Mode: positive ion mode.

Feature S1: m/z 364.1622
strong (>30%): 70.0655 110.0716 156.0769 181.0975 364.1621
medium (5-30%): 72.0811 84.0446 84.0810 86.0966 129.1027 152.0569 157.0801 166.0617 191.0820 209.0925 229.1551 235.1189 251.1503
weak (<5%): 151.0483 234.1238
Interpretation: Ion C16H22N5O5+, likely [M+H]+ of C16H21N5O5; structure open. Class: Polypeptides. Retention 0.8 min.
Candidates, with the chance of each: 0.17 O=C1CCC(C(=O)N2CCCC2C(=O)NC(Cc2cnc[nH]2)C(=O)O)N1 as [M+H]+ (in silico); 0.08 NC(CCC(=O)O)C(=O)N1CCCC1C(=O)NC(Cc1cnc[nH]1)C(=O)O as [M+H-H2O]+; 0.03 O=C1CCC(C(=O)NC(CC2C=NC=N2)C(=O)N2CCCC2C(=O)O)N1 as [M+H]+; 0.72 something else
Peak assignments: 70.0655 = C4H8N+; 72.0811 = C4H10N+; 84.0446 = C4H6NO+; 84.0810 = C5H10N+; 86.0966 = C5H12N+; 110.0716 = C5H8N3+; 129.1027 = C6H13N2O+; 152.0569 = C5H6N5O+; 156.0769 = C6H10N3O2+; 166.0617 = C7H8N3O2+; 181.0975 = C9H13N2O2+; 191.0820 = C10H11N2O2+; 209.0925 = C10H13N2O3+; 234.1238 = C12H16N3O2+; 235.1189 = C11H15N4O2+; 251.1503 = C12H19N4O2+; 364.1621 = C16H22N5O5+ (precursor)

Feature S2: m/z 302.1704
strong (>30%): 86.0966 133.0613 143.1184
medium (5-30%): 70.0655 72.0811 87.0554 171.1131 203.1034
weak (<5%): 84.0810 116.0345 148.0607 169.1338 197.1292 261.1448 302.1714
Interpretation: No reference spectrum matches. Tentative formulas, best first: C13H24N3O5+, score 0.09. Small ions: 171.1131 C8H15N2O2+, 143.1184 C7H15N2O+, 87.0554 C3H7N2O+, 86.0966 C5H12N+, 72.0811 C4H10N+, 70.0655 C4H8N+. Often a marker: 86.0966 (leucine or isoleucine immonium), 70.0655 (proline immonium); isomers are possible. Retention 0.8 min.

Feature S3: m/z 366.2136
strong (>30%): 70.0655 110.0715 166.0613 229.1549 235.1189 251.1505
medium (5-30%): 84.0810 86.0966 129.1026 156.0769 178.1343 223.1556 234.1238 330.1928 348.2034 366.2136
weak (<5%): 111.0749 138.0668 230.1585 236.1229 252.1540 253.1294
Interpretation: Ion C17H28N5O4+, likely [M+H]+ of C17H27N5O4; structure open. Retention 0.8 min.
Candidates for C17H27N5O4 [M+H]+, with the chance of each: 0.28 CC(C)CC(NC(=O)C1CCCN1C(=O)C(N)Cc1cnc[nH]1)C(=O)O; 0.17 CCC(C)C(NC(=O)C1CCCN1C(=O)C(N)Cc1cnc[nH]1)C(=O)O; 0.55 something else
Peak assignments: 70.0655 = C4H8N+; 84.0810 = C5H10N+; 86.0966 = C5H12N+; 110.0715 = C5H8N3+; 129.1026 = C6H13N2O+; 138.0668 = C6H8N3O+; 156.0769 = C6H10N3O2+; 166.0613 = C7H8N3O2+; 178.1343 = C10H16N3+; 223.1556 = C11H19N4O+; 229.1549 = C11H21N2O3+; 234.1238 = C12H16N3O2+; 235.1189 = C11H15N4O2+; 251.1505 = C12H19N4O2+; 253.1294 = C11H17N4O3+; 330.1928 = C17H24N5O2+; 348.2034 = C17H26N5O3+; 366.2136 = C17H28N5O4+ (precursor)

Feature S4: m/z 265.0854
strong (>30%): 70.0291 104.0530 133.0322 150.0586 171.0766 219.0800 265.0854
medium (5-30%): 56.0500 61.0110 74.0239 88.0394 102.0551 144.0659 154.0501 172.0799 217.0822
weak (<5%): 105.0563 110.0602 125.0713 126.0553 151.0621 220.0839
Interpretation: Likely CSCCC(NC(=O)CC(N)C(=O)O)C(=O)O (C9H16N2O5S, [M+H]+). Retention 0.8 min.
Candidates for C9H16N2O5S [M+H]+, with the chance of each: 0.79 CSCCC(NC(=O)CC(N)C(=O)O)C(=O)O; 0.21 something else
Peak assignments: 56.0500 = C3H6N+; 61.0110 = C2H5S+; 70.0291 = C3H4NO+; 74.0239 = C2H4NO2+; 88.0394 = C3H6NO2+; 102.0551 = C4H8NO2+; 104.0530 = C4H10NS+; 110.0602 = C6H8NO+; 126.0553 = C6H8NO2+; 133.0322 = C5H9O2S+; 144.0659 = C6H10NO3+; 150.0586 = C5H12NO2S+; 154.0501 = C7H8NO3+; 171.0766 = C7H11N2O3+; 217.0822 = C8H13N2O5+; 219.0800 = C8H15N2O3S+; 265.0854 = C9H17N2O5S+ (precursor)

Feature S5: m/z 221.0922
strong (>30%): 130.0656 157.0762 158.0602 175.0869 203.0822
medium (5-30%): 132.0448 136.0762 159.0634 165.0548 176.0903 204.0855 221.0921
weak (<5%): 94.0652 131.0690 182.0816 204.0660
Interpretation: [M+H]+ of C11H12N2O3; best candidate, uncertain: Oxindolylalanine, NC(CC1C(=O)Nc2ccccc21)C(=O)O. Retention 0.8 min.
Candidates for C11H12N2O3 [M+H]+, with the chance of each: 0.50 Oxindolylalanine, NC(CC1C(=O)Nc2ccccc21)C(=O)O; 0.04 O=C(O)C1CC2c3ccccc3NOC2N1; 0.04 2-(3-amino-2-oxo-3,4-dihydro-1H-quinolin-4-yl)acetic acid, NC1C(=O)Nc2ccccc2C1CC(=O)O; 0.03 O=C(O)C1CC2(O)c3ccccc3NC2N1; 0.39 something else
Peak assignments: 130.0656 = C9H8N+; 132.0448 = C8H6NO+; 136.0762 = C8H10NO+; 157.0762 = C10H9N2+; 158.0602 = C10H8NO+; 165.0548 = C9H9O3+; 175.0869 = C10H11N2O+; 203.0822 = C11H11N2O2+; 221.0921 = C11H13N2O3+ (precursor)

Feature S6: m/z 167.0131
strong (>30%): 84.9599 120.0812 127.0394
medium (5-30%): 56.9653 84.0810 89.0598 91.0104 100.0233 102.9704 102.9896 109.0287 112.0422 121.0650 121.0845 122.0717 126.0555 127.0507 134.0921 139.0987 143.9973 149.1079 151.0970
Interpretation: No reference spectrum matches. Formula: undetermined. Retention 0.9 min.

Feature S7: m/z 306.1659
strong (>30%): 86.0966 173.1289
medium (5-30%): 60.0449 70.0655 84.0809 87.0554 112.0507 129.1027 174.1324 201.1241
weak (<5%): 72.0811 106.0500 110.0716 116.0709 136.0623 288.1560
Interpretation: Ion C12H24N3O6+, likely [M+H]+ of C12H23N3O6; structure open. Class: Polypeptides. Retention 0.9 min.
Candidates for C12H23N3O6 [M+H]+, with the chance of each: 0.16 Ser-Leu-Ser, CC(C)CC(NC(=O)C(N)CO)C(=O)NC(CO)C(=O)O; 0.04 Ser-Ile-Ser, CCC(C)C(NC(=O)C(N)CO)C(=O)NC(CO)C(=O)O; 0.80 something else
Peak assignments: 60.0449 = C2H6NO+; 70.0655 = C4H8N+; 84.0809 = C5H10N+; 86.0966 = C5H12N+; 87.0554 = C3H7N2O+; 110.0716 = C5H8N3+; 112.0507 = C4H6N3O+; 129.1027 = C6H13N2O+; 173.1289 = C8H17N2O2+; 201.1241 = C9H17N2O3+; 288.1560 = C12H22N3O5+

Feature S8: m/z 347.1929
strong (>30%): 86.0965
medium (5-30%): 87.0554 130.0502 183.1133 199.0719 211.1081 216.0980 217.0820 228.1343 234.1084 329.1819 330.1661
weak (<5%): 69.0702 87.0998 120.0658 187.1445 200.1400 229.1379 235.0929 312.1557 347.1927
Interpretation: Tentatively Ile-Asn-Thr, CCC(C)C(N)C(=O)NC(CC(N)=O)C(=O)NC(C(=O)O)C(C)O or a related isomer (C14H26N4O6, [M+H]+). Retention 0.9 min.
Candidates for C14H26N4O6 [M+H]+, with the chance of each: 0.42 Ile-Asn-Thr, CCC(C)C(N)C(=O)NC(CC(N)=O)C(=O)NC(C(=O)O)C(C)O; 0.07 Leu-Asn-Thr, CC(C)CC(N)C(=O)NC(CC(N)=O)C(=O)NC(C(=O)O)C(C)O; 0.51 something else
Peak assignments: 69.0702 = C5H9+; 86.0965 = C5H12N+; 87.0554 = C3H7N2O+; 120.0658 = C4H10NO3+; 130.0502 = C5H8NO3+; 183.1133 = C9H15N2O2+; 187.1445 = C9H19N2O2+; 199.0719 = C8H11N2O4+; 200.1400 = C9H18N3O2+; 211.1081 = C10H15N2O3+; 216.0980 = C8H14N3O4+; 217.0820 = C8H13N2O5+; 228.1343 = C10H18N3O3+; 234.1084 = C8H16N3O5+; 329.1819 = C14H25N4O5+; 330.1661 = C14H24N3O6+; 347.1927 = C14H27N4O6+ (precursor)

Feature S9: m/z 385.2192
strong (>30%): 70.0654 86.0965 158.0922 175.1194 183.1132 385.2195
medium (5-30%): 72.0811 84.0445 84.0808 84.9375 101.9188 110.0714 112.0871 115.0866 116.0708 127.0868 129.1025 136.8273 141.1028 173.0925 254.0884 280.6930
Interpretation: Ion C16H29N6O5+, likely [M+H]+ of C16H28N6O5; structure open. Class: Polypeptides. Retention 0.9 min.
Candidates, with the chance of each: 0.44 PyroGlu-Val-Arg, CC(C)C(NC(=O)C1CCC(=O)N1)C(=O)NC(CCCN=C(N)N)C(=O)O as [M+H]+; 0.13 glutamylvalylarginine, CC(C)C(NC(=O)C(N)CCC(=O)O)C(=O)NC(CCCN=C(N)N)C(=O)O as [M+H-H2O]+; 0.43 something else
Peak assignments: 70.0654 = C4H8N+; 72.0811 = C4H10N+; 84.0445 = C4H6NO+; 84.0808 = C5H10N+; 86.0965 = C5H12N+; 110.0714 = C5H8N3+; 112.0871 = C5H10N3+; 115.0866 = C5H11N2O+; 116.0708 = C5H10NO2+; 127.0868 = C6H11N2O+; 129.1025 = C6H13N2O+; 141.1028 = C7H13N2O+; 158.0922 = C6H12N3O2+; 173.0925 = C7H13N2O3+; 175.1194 = C6H15N4O2+; 183.1132 = C9H15N2O2+; 254.0884 = C9H12N5O4+; 385.2195 = C16H29N6O5+ (precursor)

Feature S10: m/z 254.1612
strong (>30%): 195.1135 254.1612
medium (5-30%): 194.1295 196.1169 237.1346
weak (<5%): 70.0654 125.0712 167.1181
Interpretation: Tentatively Verpacamide A, NC(N)=NCCCC1NC(=O)C2CCCN2C1=O or a related isomer (C11H19N5O2, [M+H]+). Class: Carboxylic acids and derivatives. Retention 0.9 min.
Candidates for C11H19N5O2 [M+H]+, with the chance of each: 0.60 Verpacamide A, NC(N)=NCCCC1NC(=O)C2CCCN2C1=O; 0.40 something else
Peak assignments: 167.1181 = C9H15N2O+; 194.1295 = C10H16N3O+; 195.1135 = C10H15N2O2+; 237.1346 = C11H17N4O2+; 254.1612 = C11H20N5O2+ (precursor)

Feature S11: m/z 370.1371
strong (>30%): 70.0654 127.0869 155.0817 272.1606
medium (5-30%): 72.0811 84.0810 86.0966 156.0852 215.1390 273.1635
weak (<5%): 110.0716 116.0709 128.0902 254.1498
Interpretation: Ion formula probably C12H25N3O8P+. Retention 1.0 min.
Peak assignments: 70.0654 = C4H8N+; 72.0811 = C4H10N+; 84.0810 = C5H10N+; 86.0966 = C5H12N+; 127.0869 = C6H11N2O+; 155.0817 = C7H11N2O2+; 215.1390 = C10H19N2O3+; 272.1606 = C12H22N3O4+

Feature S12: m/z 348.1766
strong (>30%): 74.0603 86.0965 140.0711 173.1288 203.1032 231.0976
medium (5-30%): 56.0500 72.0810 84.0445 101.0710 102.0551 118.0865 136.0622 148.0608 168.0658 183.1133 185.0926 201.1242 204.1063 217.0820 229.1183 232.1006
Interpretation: Ion C14H26N3O7+, likely [M+H]+ of C14H25N3O7; structure open. Retention 1.0 min.
Candidates for C14H25N3O7 [M+H]+, with the chance of each: 0.16 Thr-Glu-Val, CC(C)C(NC(=O)C(CCC(=O)O)NC(=O)C(N)C(C)O)C(=O)O; 0.03 Ile-Asp-Thr, CCC(C)C(N)C(=O)NC(CC(=O)O)C(=O)NC(C(=O)O)C(C)O; 0.81 something else
Peak assignments: 56.0500 = C3H6N+; 72.0810 = C4H10N+; 74.0603 = C3H8NO+; 84.0445 = C4H6NO+; 86.0965 = C5H12N+; 101.0710 = C4H9N2O+; 102.0551 = C4H8NO2+; 118.0865 = C5H12NO2+; 140.0711 = C7H10NO2+; 148.0608 = C5H10NO4+; 168.0658 = C8H10NO3+; 173.1288 = C8H17N2O2+; 183.1133 = C9H15N2O2+; 185.0926 = C8H13N2O3+; 201.1242 = C9H17N2O3+; 203.1032 = C8H15N2O4+; 217.0820 = C8H13N2O5+; 229.1183 = C10H17N2O4+; 231.0976 = C9H15N2O5+

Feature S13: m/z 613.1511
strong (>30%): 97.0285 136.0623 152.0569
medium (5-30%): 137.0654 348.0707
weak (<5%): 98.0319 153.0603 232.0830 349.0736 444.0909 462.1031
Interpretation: Ion C20H26N10O11P+, likely [M+H]+ of C20H25N10O11P; structure open. Class: Purine nucleotides. Retention 1.0 min.
Candidates for C20H25N10O11P [M+H]+, with the chance of each: 0.14 Nc1nc2c(ncn2C2OC(CO)C(OP(=O)(O)OCC3OC(n4cnc5c(N)ncnc54)C(O)C3O)C2O)c(=O)[nH]1; 0.10 Nc1nc2c(ncn2C2OC(CO)C(O)C2OP(=O)(O)OCC2OC(n3cnc4c(N)ncnc43)C(O)C2O)c(=O)[nH]1; 0.08 Nc1nc2c(ncn2C2OC(COP(=O)(O)OC3C(CO)OC(n4cnc5c(N)ncnc54)C3O)C(O)C2O)c(=O)[nH]1; 0.68 something else
Peak assignments: 97.0285 = C5H5O2+; 136.0623 = C5H6N5+; 152.0569 = C5H6N5O+

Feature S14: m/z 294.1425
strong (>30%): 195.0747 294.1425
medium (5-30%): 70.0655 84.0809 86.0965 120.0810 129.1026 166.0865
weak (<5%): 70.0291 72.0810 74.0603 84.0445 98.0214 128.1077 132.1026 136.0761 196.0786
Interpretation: Tentatively Gly-Pro-Val, CC(C)C(NC(=O)C1CCCN1C(=O)CN)C(=O)O or a related isomer (C12H21N3O4, [M+Na]+). Class: Polypeptides. This ion alone may not settle the call. Retention 1.0 min.
Peak assignments: 70.0655 = C4H8N+; 72.0810 = C4H10N+; 74.0603 = C3H8NO+; 84.0445 = C4H6NO+; 84.0809 = C5H10N+; 86.0965 = C5H12N+; 98.0214 = C2H5NNaO2+; 120.0810 = C8H10N+; 129.1026 = C6H13N2O+; 166.0865 = C9H12NO2+; 195.0747 = C7H12N2NaO3+; 294.1425 = C12H21N3NaO4+ (precursor)

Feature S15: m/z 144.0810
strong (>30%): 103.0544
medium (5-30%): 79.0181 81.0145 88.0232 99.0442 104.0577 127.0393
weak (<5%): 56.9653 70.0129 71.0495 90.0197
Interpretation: Ion formula probably C10H10N+. May be an in-source fragment. Retention 1.0 min.
Peak assignments: 103.0544 = C8H7+

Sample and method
Source: Staphylococcus aureus
MS platform: Q Exactive
Preparation in this study: Culture supernatants sampled every 30 min up to 210 min; reverse phase C18 LC-MS/MS, positive electrospray, Q Exactive.
This injection: time: 210 min; medium: RPMI + 10% LB; material: culture supernatant; method: C18 reverse phase, positive mode, Q Exactive
Project: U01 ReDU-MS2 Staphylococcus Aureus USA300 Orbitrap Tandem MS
Tags: RPMI, CA-MHB, Exo-metabolomics
Repository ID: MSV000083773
